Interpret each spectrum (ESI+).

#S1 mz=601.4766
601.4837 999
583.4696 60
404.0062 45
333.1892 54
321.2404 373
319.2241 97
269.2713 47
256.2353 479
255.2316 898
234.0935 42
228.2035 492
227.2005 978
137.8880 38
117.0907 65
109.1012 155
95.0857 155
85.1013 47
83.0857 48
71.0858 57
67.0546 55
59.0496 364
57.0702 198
Small ions: 109.1012 C8H13+, 95.0857 C7H11+, 71.0858 C5H11+, 67.0546 C5H7+, 59.0496 C3H7O+, 57.0702 C4H9+. No confident formula. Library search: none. It comes off at 9.3 min.

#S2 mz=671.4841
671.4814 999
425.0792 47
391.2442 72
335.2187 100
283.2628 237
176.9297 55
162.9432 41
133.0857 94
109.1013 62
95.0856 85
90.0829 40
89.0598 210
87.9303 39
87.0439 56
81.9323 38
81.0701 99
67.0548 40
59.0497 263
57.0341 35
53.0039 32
Best ion formula, uncertain: C39H68NaO7+. The call may need more than this one scan. (p = 0.50). It comes off at 9.0 min.
Peak formulas, by exact mass: m/z 57.0341 C3H5O+; m/z 59.0497 C3H7O+; m/z 67.0548 C5H7+; m/z 81.0701 C6H9+; m/z 87.0439 C4H7O2+; m/z 95.0856 C7H11+; m/z 109.1013 C8H13+; m/z 283.2628 C18H35O2+; m/z 335.2187 C18H32NaO4+; m/z 391.2442 C21H36NaO5+; m/z 671.4814 precursor

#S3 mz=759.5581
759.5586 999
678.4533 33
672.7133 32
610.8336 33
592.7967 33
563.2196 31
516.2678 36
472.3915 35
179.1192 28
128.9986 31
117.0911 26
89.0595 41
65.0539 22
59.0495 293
Likely formula C40H80O11 ([M+Na]+, ion C40H80NaO11+). Another ion of the same compound would help confirm this. (p = 0.89). It comes off at 9.5 min.
Peak formulas, by exact mass: m/z 59.0495 C3H7O+; m/z 117.0911 C6H13O2+; m/z 759.5586 precursor

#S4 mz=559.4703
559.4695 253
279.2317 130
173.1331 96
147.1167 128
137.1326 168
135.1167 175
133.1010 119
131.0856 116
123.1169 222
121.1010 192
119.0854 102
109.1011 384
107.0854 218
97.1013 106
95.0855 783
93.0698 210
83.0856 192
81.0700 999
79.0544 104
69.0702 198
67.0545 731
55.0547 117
Best ion formula, uncertain: C36H63O4+. (p = 0.82). It comes off at 9.2 min.
Peak formulas, by exact mass: m/z 55.0547 C4H7+; m/z 67.0545 C5H7+; m/z 69.0702 C5H9+; m/z 79.0544 C6H7+; m/z 81.0700 C6H9+; m/z 83.0856 C6H11+; m/z 93.0698 C7H9+; m/z 95.0855 C7H11+; m/z 97.1013 C7H13+; m/z 107.0854 C8H11+; m/z 109.1011 C8H13+; m/z 119.0854 C9H11+; m/z 121.1010 C9H13+; m/z 123.1169 C9H15+; m/z 131.0856 C10H11+; m/z 135.1167 C10H15+; m/z 137.1326 C10H17+; m/z 147.1167 C11H15+; m/z 173.1331 C13H17+; m/z 279.2317 C18H31O2+; m/z 559.4695 precursor

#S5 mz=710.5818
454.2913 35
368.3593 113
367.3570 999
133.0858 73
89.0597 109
Tentatively CCCCCCCCCCCCCCCCCCCCCC(=O)OCCOCCOCCOCCOCCOCCOCCOCCO or a related isomer (C38H76O10, [M+NH4]+). Likely class: Fatty Acyls. (p = 0.70). It comes off at 9.5 min.
Structure candidates for C38H76O10 [M+NH4]+, most likely first: CCCCCCCCCCCCCCCCCCCCCC(=O)OCCOCCOCCOCCOCCOCCOCCOCCO: 0.70; not listed: 0.30
Peak formulas, by exact mass: m/z 367.3570 C24H47O2+

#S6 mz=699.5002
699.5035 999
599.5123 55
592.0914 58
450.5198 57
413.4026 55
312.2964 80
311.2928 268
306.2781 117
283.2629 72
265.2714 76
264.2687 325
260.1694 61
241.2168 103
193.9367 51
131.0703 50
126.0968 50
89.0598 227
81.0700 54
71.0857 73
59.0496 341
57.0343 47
Small ions: 131.0703 C6H11O3+, 89.0598 C4H9O2+, 81.0700 C6H9+, 71.0857 C5H11+, 59.0496 C3H7O+, 57.0343 C3H5O+. No confident formula. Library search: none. It comes off at 9.2 min.

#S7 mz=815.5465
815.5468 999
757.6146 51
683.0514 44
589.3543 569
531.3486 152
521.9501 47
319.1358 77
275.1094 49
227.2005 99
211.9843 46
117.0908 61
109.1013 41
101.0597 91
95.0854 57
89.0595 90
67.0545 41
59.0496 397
Small ions: 109.1013 C8H13+, 101.0597 C5H9O2+, 95.0854 C7H11+, 89.0595 C4H9O2+, 67.0545 C5H7+, 59.0496 C3H7O+. No confident formula. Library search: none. It comes off at 9.2 min.

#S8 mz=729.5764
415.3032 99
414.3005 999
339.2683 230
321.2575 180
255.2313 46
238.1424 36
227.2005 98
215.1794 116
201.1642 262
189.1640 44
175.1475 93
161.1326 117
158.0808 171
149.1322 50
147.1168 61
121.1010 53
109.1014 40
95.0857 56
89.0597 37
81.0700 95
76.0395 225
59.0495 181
Likely formula C44H73NO6 ([M+NH4]+, ion C44H77N2O6+). Likely class: Steroids and steroid derivatives. (p = 0.77). It comes off at 9.2 min.
Structure candidates for C44H73NO6 [M+NH4]+, most likely first: CCCCCC=CCC=CCCCCCCCC(=O)OC1CCC2(C)C(CCC3C2CC(O)C2(C)C(C(C)CCC(=O)NCC(=O)O)CCC32)C1: 0.21; CCCCCC=CCC=CCCCCCCCC(=O)OC1CCC2(C)C(C1)CC(O)C1C2CCC2(C)C(C(C)CCC(=O)NCC(=O)O)CCC12 (in silico): 0.06; not listed: 0.73
Peak formulas, by exact mass: m/z 59.0495 C3H7O+; m/z 76.0395 C2H6NO2+; m/z 81.0700 C6H9+; m/z 95.0857 C7H11+; m/z 109.1014 C8H13+; m/z 121.1010 C9H13+; m/z 147.1168 C11H15+; m/z 149.1322 C11H17+; m/z 158.0808 C7H12NO3+; m/z 161.1326 C12H17+; m/z 175.1475 C13H19+; m/z 189.1640 C14H21+; m/z 201.1642 C15H21+; m/z 215.1794 C16H23+; m/z 227.2005 C14H27O2+; m/z 255.2313 C16H31O2+; m/z 321.2575 C24H33+; m/z 339.2683 C24H35O+; m/z 414.3005 C26H40NO3+

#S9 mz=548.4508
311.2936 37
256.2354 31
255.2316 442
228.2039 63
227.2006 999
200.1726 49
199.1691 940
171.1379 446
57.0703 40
Tentatively CCCCCCCCCCCC(=O)OCCOCCOCCOCCOC(=O)CCCCCCCCC or a related isomer (C30H58O7, [M+NH4]+). Likely class: Fatty Acyls. (p = 0.56). It comes off at 9.2 min.
Structure candidates for C30H58O7 [M+NH4]+, most likely first: CCCCCCCCCCCC(=O)OCCOCCOCCOCCOC(=O)CCCCCCCCC: 0.56; not listed: 0.44
Peak formulas, by exact mass: m/z 57.0703 C4H9+; m/z 171.1379 C10H19O2+; m/z 199.1691 C12H23O2+; m/z 227.2006 C14H27O2+; m/z 255.2316 C16H31O2+

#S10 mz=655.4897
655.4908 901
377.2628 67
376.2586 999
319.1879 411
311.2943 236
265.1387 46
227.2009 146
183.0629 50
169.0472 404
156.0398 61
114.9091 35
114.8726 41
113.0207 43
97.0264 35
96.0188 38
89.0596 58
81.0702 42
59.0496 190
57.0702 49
Small ions: 89.0596 C4H9O2+, 59.0496 C3H7O+. No confident formula. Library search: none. It comes off at 9.2 min.

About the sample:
Source: Homo sapiens
Instrument: Q Exactive
Study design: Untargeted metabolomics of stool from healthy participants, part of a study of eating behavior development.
Extract: ethanol-water (9:1)
Material: stool
Method: C18 RP-UHPLC, Q Exactive, positive mode
Clinical group: healthy
Title: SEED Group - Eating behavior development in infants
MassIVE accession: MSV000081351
